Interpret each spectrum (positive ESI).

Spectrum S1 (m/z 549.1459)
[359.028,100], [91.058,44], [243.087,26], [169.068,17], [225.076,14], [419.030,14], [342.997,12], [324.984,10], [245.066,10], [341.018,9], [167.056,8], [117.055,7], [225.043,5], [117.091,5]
Likely siloxane background ion. Retention time: 10.7 min.

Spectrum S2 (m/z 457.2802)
[295.173,100] <C17H27O2S+>, [135.081,97] <C9H11O+>, [277.162,35] <C17H25OS+>, [165.037,32] <C9H9OS+>, [133.065,19] <C9H9O+>, [151.076,16] <C9H11O2+>, [179.052,13] <C10H11OS+>, [105.070,12] <C8H9+>, [167.052,10] <C9H11OS+>, [134.073,9], [107.086,6] <C8H11+>, [81.070,5] <C6H9+>, [109.102,5] <C8H13+>, [87.027,4]
C25H45O3S2+; most likely C25H44O3S2 as [M+H]+. No structure assigned. Retention time: 10.8 min.

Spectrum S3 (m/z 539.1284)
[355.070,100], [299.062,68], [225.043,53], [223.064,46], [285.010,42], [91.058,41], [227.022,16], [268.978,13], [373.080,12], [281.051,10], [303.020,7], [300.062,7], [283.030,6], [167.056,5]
Likely siloxane background ion. Retention time: 10.7 min.

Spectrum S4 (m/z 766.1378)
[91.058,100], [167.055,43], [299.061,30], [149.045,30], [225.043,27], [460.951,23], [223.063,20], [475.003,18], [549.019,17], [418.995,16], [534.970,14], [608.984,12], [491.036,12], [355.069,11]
Likely siloxane background ion. Retention time: 11.0 min.

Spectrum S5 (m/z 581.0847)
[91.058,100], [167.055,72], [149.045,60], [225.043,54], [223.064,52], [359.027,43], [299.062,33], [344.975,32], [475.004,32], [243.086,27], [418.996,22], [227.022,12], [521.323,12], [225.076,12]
Likely siloxane background ion. Retention time: 10.9 min.

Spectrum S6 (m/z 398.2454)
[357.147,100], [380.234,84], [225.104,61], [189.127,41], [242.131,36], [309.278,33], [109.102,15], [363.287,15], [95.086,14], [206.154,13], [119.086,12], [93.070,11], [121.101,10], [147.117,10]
Small ions: 147.117 C11H15+, 121.101 C9H13+, 119.086 C9H11+, 109.102 C8H13+, 95.086 C7H11+, 93.070 C7H9+. No confident formula. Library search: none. Retention time: 10.5 min.

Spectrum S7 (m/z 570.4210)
[89.060,100] <C4H9O2+>, [103.039,69] <C4H7O3+>, [133.086,57] <C6H13O3+>, [85.102,27] <C6H13+>, [177.112,18] <C8H17O4+>, [87.044,12] <C4H7O2+>, [103.076,11] <C5H11O2+>, [369.085,7], [553.422,6], [117.091,6] <C6H13O2+>, [371.227,6], [111.117,6] <C8H15+>, [91.058,5], [147.065,5] <C6H11O4+>
Tentatively CCCCCCCCCCCCOCCOCCOCCOCCOCCOCCOCCOCC(=O)O or a related isomer (C28H56O10, [M+NH4]+). Class: Carboxylic acids and derivatives. Retention time: 10.8 min.
Candidates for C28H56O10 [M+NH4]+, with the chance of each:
  CCCCCCCCCCCCOCCOCCOCCOCCOCCOCCOCCOCC(=O)O: 0.52
  something else: 0.48

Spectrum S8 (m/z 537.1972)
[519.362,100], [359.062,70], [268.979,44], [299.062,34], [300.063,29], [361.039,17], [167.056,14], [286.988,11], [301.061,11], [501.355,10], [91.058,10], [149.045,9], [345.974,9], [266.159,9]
Small ions: 149.045 C5H9O5+. No confident formula. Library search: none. Retention time: 11.0 min.

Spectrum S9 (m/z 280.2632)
[95.086,100] <C7H11+>, [81.070,84] <C6H9+>, [263.236,72] <C18H31O+ loss of NH3>, [109.101,68] <C8H13+>, [245.226,65] <C18H29+ loss of H2O + NH3>, [280.263,45] <C18H34NO+ precursor>, [83.086,44] <C6H11+>, [97.101,39] <C7H13+>, [123.117,35] <C9H15+>, [133.101,33] <C10H13+>, [121.101,29] <C9H13+>, [147.117,26] <C11H15+>, [107.086,23] <C8H11+>, [161.132,23]
Likely the lipid FA 18:2 amide (C18H33NO, [M+H]+). Retention time: 10.9 min.

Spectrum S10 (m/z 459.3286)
[459.330,100] <C23H48NaO7+ precursor>, [89.060,22] <C4H9O2+>, [121.065,22] <C8H9O+>, [316.183,18], [133.086,13] <C6H13O3+>, [315.180,12], [165.091,11] <C10H13O2+>, [122.068,9], [166.094,7], [442.325,7], [403.204,7], [291.079,5], [90.064,5], [134.090,5]
Tentatively CCCCCCCCCCCOCCOCCOCCOCCOCCOCCO or a related isomer (C23H48O7, [M+Na]+). Class: Organooxygen compounds. This ion alone may not settle the call. Retention time: 10.6 min.

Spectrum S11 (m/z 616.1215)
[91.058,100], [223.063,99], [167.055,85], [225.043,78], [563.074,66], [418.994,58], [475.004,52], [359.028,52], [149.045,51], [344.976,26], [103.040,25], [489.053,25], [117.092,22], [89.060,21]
Likely siloxane background ion. Retention time: 10.7 min.

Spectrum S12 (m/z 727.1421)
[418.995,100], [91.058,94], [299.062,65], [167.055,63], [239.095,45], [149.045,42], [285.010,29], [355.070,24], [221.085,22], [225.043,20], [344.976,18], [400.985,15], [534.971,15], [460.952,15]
Likely siloxane background ion. Retention time: 11.1 min.

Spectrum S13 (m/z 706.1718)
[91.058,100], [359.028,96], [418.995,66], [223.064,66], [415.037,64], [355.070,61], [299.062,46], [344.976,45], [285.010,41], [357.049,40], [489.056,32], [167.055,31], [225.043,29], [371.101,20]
Likely siloxane background ion. Retention time: 10.9 min.

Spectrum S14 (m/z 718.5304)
[89.060,100] <C4H9O2+>, [133.086,54] <C6H13O3+>, [85.102,20] <C6H13+>, [177.112,16] <C8H17O4+>, [87.045,10] <C4H7O2+>, [117.091,9] <C6H13O2+>, [184.074,6], [91.058,5], [131.071,5] <C6H11O3+>, [97.102,4] <C7H13+>, [577.300,4], [99.117,4], [243.231,3], [100.031,3]
Tentatively CCCCCCCCCCCOCCOCCOCCOCCOCCOCCOCCOCCOCCOCCOCCOCCO or a related isomer (C35H72O13, [M+NH4]+). Retention time: 10.5 min.
Candidates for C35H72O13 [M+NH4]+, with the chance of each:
  CCCCCCCCCCCOCCOCCOCCOCCOCCOCCOCCOCCOCCOCCOCCOCCO: 0.65
  something else: 0.35

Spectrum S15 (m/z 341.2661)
[341.267,100] <C18H38NaO4+ precursor>, [302.059,13], [95.086,11] <C7H11+>, [159.117,10], [135.118,9] <C10H15+>, [109.102,9] <C8H13+>, [281.190,7], [81.070,7] <C6H9+>, [123.117,7] <C9H15+>, [97.102,7] <C7H13+>, [323.234,6], [93.070,6] <C7H9+>, [133.102,5] <C10H13+>, [107.085,5] <C8H11+>
Composition C18H38NaO4+; not identified further. Class: Organooxygen compounds. This ion alone may not settle the call. Retention time: 10.9 min.

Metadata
Source given for the study: environmental samples
Instrument: Q Exactive
Sample metadata: depth (m): 15; setting: nearshore; extract: solid phase extraction (PPL), methanol elution; material: seawater dissolved organic matter; method: C18 reverse phase, Q Exactive
Study: DOM samples from Aruba 2019
Keywords: dissolved organic matter
MassIVE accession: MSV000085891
